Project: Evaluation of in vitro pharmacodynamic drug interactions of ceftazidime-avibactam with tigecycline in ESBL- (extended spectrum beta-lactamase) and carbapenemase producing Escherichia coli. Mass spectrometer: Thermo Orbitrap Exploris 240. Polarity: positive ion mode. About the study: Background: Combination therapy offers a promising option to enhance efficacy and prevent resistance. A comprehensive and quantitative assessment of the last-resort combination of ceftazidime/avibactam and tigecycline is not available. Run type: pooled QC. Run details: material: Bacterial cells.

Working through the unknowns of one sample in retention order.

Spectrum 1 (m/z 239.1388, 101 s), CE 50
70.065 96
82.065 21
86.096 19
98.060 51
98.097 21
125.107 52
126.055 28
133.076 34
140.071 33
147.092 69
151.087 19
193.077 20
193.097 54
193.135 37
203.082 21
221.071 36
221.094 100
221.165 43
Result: Composition C12H19N2O3+; not identified further. This scan alone may not settle the call.
Annotated peaks: 70.065 C4H8N+ (C8H11NO3 lost) | 82.065 C5H8N+ (C7H11NO3 lost) | 86.096 C5H12N+ (C7H7NO3 lost) | 98.060 C5H8NO+ (C7H11NO2 lost) | 98.097 C6H12N+ (C6H7NO3 lost) | 125.107 C7H13N2+ (C5H6O3 lost) | 126.055 C6H8NO2+ (C6H11NO lost) | 133.076 C8H9N2+ (C4H10O3 lost) | 140.071 C7H10NO2+ (C5H9NO lost) | 147.092 C9H11N2+ (C3H8O3 lost) | 151.087 C8H11N2O+ (C4H8O2 lost) | 193.097 C10H13N2O2+ (C2H6O lost)
Ranked candidates for C12H20N2O4 [M+H-H2O]+: CCC(C)C(NC(=O)C1CCCN1C=O)C(=O)O (in silico) (0.05) | CCC(C)C(NC(=O)CN1CCCC1=O)C(=O)O (0.05) | CC(C)CC(NC(=O)C1CCCN1C=O)C(=O)O (in silico) (0.03) | not listed (0.87)

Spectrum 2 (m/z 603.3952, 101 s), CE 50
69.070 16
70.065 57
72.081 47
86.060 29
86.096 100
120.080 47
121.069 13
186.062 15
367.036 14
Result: By mass alone: 120.080 C8H10N+, 86.096 C5H12N+, 86.060 C4H8NO+, 72.081 C4H10N+, 70.065 C4H8N+, 69.070 C5H9+. The spectrum may be mixed.

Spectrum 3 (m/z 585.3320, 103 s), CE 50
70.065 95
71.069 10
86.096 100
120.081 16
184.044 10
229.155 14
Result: By mass alone: 120.081 C8H10N+, 86.096 C5H12N+, 70.065 C4H8N+.

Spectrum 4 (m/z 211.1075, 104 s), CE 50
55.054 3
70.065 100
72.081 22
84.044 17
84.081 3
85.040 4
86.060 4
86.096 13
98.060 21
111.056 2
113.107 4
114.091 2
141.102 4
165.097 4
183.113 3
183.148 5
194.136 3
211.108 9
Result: [M+H]+ of C10H14N2O3; a weak lead is Cyclic-Pro-hyp, O=C1C2CC(O)CN2C(=O)C2CCCN12 or something close to it. The spectrum may be mixed.
Annotated peaks: 70.065 C4H8N+ (C6H7NO3 lost) | 72.081 C4H10N+ (C6H5NO3 lost) | 84.044 C4H6NO+ (C6H9NO2 lost) | 85.040 C3H5N2O+ (C7H10O2 lost) | 86.096 C5H12N+ (C5H3NO3 lost) | 98.060 C5H8NO+ (C5H7NO2 lost) | 113.107 C6H13N2+ (C4H2O3 lost) | 141.102 C7H13N2O+ (C3H2O2 lost) | 211.108 precursor
Ranked candidates for C10H14N2O3 [M+H]+: Cyclic-Pro-hyp, O=C1C2CC(O)CN2C(=O)C2CCCN12 (0.53) | not listed (0.47)

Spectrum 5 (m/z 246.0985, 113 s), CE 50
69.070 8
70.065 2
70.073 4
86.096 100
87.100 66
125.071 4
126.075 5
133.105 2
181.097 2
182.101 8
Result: Ion C10H17N2O3S+, likely [M+H]+ of C10H16N2O3S; structure open. What was isolated is the M+1 isotope of that ion. The spectrum may be mixed.

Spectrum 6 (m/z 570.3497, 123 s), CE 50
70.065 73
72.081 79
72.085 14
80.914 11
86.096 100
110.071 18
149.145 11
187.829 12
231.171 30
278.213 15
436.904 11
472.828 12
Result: Ion formula probably C27H48N5O8+.
Annotated peaks: 70.065 C4H8N+ | 72.081 C4H10N+ | 86.096 C5H12N+ | 110.071 C5H8N3+

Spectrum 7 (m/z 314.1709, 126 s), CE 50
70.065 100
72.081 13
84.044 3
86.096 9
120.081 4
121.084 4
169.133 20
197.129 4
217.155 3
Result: Ion formula probably C14H24N3O5+. The spectrum may be mixed.
Annotated peaks: 70.065 C4H8N+ | 72.081 C4H10N+ | 86.096 C5H12N+ | 120.081 C8H10N+ (C6H14N2O5 lost) | 169.133 C9H17N2O+ (C5H7NO4 lost) | 197.129 C10H17N2O2+ (C4H7NO3 lost)

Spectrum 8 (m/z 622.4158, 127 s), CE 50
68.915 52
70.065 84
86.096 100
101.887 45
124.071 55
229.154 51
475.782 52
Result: Ion formula probably C32H56N5O7+. This scan alone may not settle the call.
Annotated peaks: 70.065 C4H8N+ | 86.096 C5H12N+ | 229.154 C11H21N2O3+
